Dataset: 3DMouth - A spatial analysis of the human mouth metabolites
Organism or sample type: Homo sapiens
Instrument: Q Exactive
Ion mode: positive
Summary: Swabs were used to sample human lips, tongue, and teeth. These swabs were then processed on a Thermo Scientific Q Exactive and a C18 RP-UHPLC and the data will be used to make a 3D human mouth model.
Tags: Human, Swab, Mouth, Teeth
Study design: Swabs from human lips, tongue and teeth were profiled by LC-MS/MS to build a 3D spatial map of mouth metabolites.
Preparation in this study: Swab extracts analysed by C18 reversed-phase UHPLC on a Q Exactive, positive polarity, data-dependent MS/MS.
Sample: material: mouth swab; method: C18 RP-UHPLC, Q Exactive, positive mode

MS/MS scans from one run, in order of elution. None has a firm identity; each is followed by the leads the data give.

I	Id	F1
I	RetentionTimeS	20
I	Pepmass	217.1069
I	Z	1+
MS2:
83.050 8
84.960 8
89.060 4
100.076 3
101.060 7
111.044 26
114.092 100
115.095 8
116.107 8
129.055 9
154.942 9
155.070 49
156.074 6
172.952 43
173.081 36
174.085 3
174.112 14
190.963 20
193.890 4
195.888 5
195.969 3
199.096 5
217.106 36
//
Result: Best ion formula, uncertain: C10H17O5+.

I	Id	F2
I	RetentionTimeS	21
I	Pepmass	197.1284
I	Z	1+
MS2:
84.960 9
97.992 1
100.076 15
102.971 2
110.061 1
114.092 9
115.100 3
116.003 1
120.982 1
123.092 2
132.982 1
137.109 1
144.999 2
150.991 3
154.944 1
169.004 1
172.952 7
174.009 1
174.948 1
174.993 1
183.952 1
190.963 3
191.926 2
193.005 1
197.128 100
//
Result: Best ion formula, uncertain: C10H17N2O2+. A better scan would help confirm this.
Assigned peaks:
  m/z 100.076 C5H10NO+ (C5H7NO lost)
  m/z 110.061 C6H8NO+ (C4H9NO lost)
  m/z 114.092 C6H12NO+ (C4H5NO lost)
  m/z 123.092 C7H11N2+ (C3H6O2 lost)
  m/z 137.109 C8H13N2+ (C2H4O2 lost)
  m/z 197.128 C10H17N2O2+ precursor

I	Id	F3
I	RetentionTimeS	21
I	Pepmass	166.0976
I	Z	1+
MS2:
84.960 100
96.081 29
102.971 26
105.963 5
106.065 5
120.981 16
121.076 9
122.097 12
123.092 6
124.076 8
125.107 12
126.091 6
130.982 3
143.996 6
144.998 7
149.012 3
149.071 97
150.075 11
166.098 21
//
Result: C8H12N3O+; most likely C8H11N3O as [M+H]+. No structure assigned.

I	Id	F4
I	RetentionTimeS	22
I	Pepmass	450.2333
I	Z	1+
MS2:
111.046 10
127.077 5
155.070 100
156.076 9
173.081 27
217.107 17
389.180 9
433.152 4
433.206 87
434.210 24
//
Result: Likely 1,4,7,14,17,20-hexaoxacyclohexacosane-8,13,21,26-tetrone, O=C1CCCCC(=O)OCCOCCOC(=O)CCCCC(=O)OCCOCCO1 (C20H32O10, [M+NH4]+). Likely class: Carboxylic acids and derivatives.
Ranked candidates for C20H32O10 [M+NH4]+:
  0.74 1,4,7,14,17,20-hexaoxacyclohexacosane-8,13,21,26-tetrone, O=C1CCCCC(=O)OCCOCCOC(=O)CCCCC(=O)OCCOCCO1
  0.26 none of these
Assigned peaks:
  m/z 111.046 C6H7O2+
  m/z 127.077 C7H11O2+
  m/z 217.107 C10H17O5+
  m/z 389.180 C18H29O9+ (C2H7NO lost)
  m/z 433.206 C20H33O10+ (NH3 lost)

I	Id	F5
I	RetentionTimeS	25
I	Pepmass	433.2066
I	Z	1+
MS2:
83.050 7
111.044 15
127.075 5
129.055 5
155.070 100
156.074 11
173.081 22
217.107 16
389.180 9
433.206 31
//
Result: [M+H]+ of C20H32O10; best candidate, uncertain: 1,4,7,14,17,20-hexaoxacyclohexacosane-8,13,21,26-tetrone, O=C1CCCCC(=O)OCCOCCOC(=O)CCCCC(=O)OCCOCCO1. Likely class: Carboxylic acids and derivatives.
Ranked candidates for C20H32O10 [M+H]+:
  0.67 1,4,7,14,17,20-hexaoxacyclohexacosane-8,13,21,26-tetrone, O=C1CCCCC(=O)OCCOCCOC(=O)CCCCC(=O)OCCOCCO1
  0.33 none of these
Assigned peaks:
  m/z 83.050 C5H7O+
  m/z 111.044 C6H7O2+
  m/z 127.075 C7H11O2+
  m/z 129.055 C6H9O3+
  m/z 217.107 C10H17O5+
  m/z 389.180 C18H29O9+ (C2H4O lost)
  m/z 433.206 C20H33O10+ precursor

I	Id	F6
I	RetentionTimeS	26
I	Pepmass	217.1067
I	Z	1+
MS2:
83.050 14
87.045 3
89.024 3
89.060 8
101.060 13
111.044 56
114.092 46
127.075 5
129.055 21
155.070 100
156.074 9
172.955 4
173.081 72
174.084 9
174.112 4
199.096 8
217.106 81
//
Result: Best ion formula, uncertain: C10H17O5+. Likely class: Carboxylic acids and derivatives.
Assigned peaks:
  m/z 83.050 C5H7O+ (C5H10O4 lost)
  m/z 89.060 C4H9O2+ (C6H8O3 lost)
  m/z 101.060 C5H9O2+ (C5H8O3 lost)
  m/z 111.044 C6H7O2+ (C4H10O3 lost)
  m/z 127.075 C7H11O2+ (C3H6O3 lost)
  m/z 129.055 C6H9O3+ (C4H8O2 lost)
  m/z 199.096 C10H15O4+ (H2O lost)
  m/z 217.106 C10H17O5+ precursor

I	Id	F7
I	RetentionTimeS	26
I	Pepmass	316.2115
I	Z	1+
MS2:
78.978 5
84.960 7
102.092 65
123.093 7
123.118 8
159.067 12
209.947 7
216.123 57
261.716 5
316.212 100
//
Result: [M+H]+ of C16H29NO5; best candidate, uncertain: COC(=O)CCC(=O)OCCN1C(C)(C)CC(O)CC1(C)C.
Ranked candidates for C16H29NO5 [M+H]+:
  0.63 COC(=O)CCC(=O)OCCN1C(C)(C)CC(O)CC1(C)C
  0.37 none of these
Assigned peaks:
  m/z 102.092 C5H12NO+
  m/z 123.118 C9H15+ (C7H15NO5 lost)
  m/z 159.067 C7H11O4+ (C9H19NO lost)
  m/z 216.123 C10H18NO4+ (C6H12O lost)
  m/z 316.212 C16H30NO5+ precursor

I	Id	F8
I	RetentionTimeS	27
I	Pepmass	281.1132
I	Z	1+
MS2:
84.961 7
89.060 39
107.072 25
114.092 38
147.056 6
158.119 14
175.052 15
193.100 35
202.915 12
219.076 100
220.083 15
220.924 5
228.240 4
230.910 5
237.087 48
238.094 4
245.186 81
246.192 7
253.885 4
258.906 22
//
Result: Best ion formula, uncertain: C13H17N2O5+. A better scan would help confirm this.
Ranked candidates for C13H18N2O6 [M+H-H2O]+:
  0.16 Cc1ccc(NC(=O)OCCO)cc1NC(=O)OCCO
  0.84 none of these
Assigned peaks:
  m/z 89.060 C4H9O2+ (C9H8N2O3 lost)
  m/z 107.072 C4H11O3+ (C9H6N2O2 lost)
  m/z 114.092 C6H12NO+ (C7H5NO4 lost)
  m/z 147.056 C8H7N2O+ (C5H10O4 lost)
  m/z 175.052 C9H7N2O2+ (C4H10O3 lost)
  m/z 219.076 C11H11N2O3+ (C2H6O2 lost)
  m/z 237.087 C11H13N2O4+ (C2H4O lost)

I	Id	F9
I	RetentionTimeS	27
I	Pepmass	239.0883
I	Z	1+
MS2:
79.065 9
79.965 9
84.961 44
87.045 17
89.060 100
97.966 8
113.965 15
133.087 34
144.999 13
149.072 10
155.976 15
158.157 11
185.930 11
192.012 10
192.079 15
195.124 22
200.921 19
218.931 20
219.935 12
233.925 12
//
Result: Best ion formula, uncertain: C10H16NaO5+. Another ion of the same compound would help confirm this.

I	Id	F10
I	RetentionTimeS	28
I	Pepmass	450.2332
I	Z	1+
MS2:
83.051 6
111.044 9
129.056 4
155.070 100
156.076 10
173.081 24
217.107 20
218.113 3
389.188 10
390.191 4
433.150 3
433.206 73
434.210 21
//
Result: Likely 1,4,7,14,17,20-hexaoxacyclohexacosane-8,13,21,26-tetrone, O=C1CCCCC(=O)OCCOCCOC(=O)CCCCC(=O)OCCOCCO1 (C20H32O10, [M+NH4]+). Likely class: Carboxylic acids and derivatives.
Ranked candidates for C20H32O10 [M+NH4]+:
  0.73 1,4,7,14,17,20-hexaoxacyclohexacosane-8,13,21,26-tetrone, O=C1CCCCC(=O)OCCOCCOC(=O)CCCCC(=O)OCCOCCO1
  0.27 none of these
Assigned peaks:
  m/z 83.051 C5H7O+
  m/z 111.044 C6H7O2+
  m/z 217.107 C10H17O5+
  m/z 433.206 C20H33O10+ (NH3 lost)

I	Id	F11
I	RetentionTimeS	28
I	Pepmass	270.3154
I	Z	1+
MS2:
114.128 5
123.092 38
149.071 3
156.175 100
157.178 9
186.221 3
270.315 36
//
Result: Best ion formula, uncertain: C18H40N+.
Ranked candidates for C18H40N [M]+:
  0.27 dihexyl(dipropyl)azanium, CCCCCC[N+](CCC)(CCC)CCCCCC
  0.73 none of these
Assigned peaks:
  m/z 114.128 C7H16N+ (C11H24 lost)
  m/z 156.175 C10H22N+ (C8H18 lost)
  m/z 270.315 C18H40N+ precursor

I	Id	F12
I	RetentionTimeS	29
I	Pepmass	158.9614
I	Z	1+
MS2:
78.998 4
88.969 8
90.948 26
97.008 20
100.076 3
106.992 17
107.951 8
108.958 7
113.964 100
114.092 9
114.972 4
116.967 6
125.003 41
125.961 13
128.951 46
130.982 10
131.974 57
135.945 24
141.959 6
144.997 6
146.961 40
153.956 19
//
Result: Reads as inorganic or metal-containing ion.

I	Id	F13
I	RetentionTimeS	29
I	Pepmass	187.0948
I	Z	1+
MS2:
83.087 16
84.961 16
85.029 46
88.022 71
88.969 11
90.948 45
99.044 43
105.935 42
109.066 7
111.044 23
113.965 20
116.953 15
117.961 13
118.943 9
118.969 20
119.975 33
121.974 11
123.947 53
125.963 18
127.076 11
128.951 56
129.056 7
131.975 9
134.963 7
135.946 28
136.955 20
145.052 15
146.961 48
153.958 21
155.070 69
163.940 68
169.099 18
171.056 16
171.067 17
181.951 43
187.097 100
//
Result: Reads as inorganic or metal-containing ion. A better scan would help confirm this.

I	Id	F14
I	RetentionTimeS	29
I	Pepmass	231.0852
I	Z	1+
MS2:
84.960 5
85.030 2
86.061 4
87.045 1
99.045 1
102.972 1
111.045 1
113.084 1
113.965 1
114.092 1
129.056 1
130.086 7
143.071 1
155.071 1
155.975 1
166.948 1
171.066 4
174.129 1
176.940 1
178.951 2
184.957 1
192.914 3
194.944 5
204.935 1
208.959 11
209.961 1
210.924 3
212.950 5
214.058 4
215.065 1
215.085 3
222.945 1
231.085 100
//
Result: Best ion formula, uncertain: C9H12N4NaO2+. Another ion of the same compound would help confirm this.

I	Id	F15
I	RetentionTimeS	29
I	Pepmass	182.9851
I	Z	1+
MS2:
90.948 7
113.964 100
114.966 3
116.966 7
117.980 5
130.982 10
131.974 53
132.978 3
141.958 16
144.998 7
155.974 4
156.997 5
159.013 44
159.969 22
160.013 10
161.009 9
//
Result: Reads as inorganic or metal-containing ion.

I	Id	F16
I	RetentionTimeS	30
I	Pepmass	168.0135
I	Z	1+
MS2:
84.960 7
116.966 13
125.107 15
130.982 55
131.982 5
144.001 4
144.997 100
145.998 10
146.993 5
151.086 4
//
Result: Reads as inorganic or metal-containing ion. A better scan would help confirm this.
